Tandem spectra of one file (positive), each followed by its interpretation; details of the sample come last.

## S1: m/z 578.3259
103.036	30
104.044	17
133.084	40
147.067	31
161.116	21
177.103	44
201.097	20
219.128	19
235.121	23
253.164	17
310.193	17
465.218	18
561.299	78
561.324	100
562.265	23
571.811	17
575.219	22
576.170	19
Losses from the precursor: NH3 to 561.299. Candidate ion formulas, none certain: C30H48N3O6S+ (78% of fragment height). Retention 174 s.

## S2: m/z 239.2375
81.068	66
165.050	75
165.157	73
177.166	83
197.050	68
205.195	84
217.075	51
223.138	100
Best ion formula, uncertain: C16H31O+. A better scan would help confirm this. Retention 218 s.

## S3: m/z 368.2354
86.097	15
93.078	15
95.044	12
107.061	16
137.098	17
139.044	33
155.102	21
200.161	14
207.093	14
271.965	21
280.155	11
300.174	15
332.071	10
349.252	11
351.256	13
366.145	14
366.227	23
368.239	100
Losses from the precursor: C5H8 to 300.174. Fragments with one fitting formula: 86.097 C5H12N+. Often a marker: 86.097 (leucine or isoleucine immonium); isomers are possible. Retention 264 s.

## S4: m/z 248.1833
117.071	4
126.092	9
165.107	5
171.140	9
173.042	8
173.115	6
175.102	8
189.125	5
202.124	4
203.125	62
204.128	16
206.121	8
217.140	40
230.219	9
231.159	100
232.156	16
Best ion formula, uncertain: C12H26NO4+. This ion alone may not settle the call. Some main peaks are unassigned, so the spectrum may be mixed. Retention 318 s.

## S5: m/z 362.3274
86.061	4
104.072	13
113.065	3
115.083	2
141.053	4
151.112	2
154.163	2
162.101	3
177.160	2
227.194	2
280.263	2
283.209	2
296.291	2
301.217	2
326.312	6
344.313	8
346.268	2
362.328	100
Best ion formula, uncertain: C20H44NO4+. A better scan would help confirm this. Retention 323 s.

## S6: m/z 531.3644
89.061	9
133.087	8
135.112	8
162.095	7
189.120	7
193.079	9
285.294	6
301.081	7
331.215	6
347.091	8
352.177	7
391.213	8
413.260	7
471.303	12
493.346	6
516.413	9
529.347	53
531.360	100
Fragments with one fitting formula: 135.112 C5H15N2O2+, 89.061 C4H9O2+. Often a marker: 89.061 (polyethylene glycol unit); isomers are possible. Retention 384 s.

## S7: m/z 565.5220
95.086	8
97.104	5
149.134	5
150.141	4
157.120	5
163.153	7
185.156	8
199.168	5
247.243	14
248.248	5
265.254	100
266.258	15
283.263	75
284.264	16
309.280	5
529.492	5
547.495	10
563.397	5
Ion formula C36H69O4+; adduct and structure open. A better scan would help confirm this. Retention 469 s.

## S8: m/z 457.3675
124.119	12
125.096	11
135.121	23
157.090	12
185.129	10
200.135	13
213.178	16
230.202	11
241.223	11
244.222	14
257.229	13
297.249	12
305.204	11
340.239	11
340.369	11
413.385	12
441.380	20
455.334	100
Best ion formula, uncertain: C30H49O3+. Some main peaks are unassigned, so the spectrum may be mixed. Retention 477 s.

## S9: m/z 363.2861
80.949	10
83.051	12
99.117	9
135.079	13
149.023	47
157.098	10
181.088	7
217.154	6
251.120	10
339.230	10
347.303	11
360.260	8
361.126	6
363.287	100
Fragments with one fitting formula: 99.117 C7H15+. Candidate ion formulas, none certain: C23H39O3+ (31% of fragment height). Retention 483 s.

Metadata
Organism: Homo sapiens
Acquired on: maXis
Preparation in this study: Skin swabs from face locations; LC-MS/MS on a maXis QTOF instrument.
Material: facial skin swab
Treatment: Colgate facial cleanser
Time: day 14, 88 hours after use
Dataset: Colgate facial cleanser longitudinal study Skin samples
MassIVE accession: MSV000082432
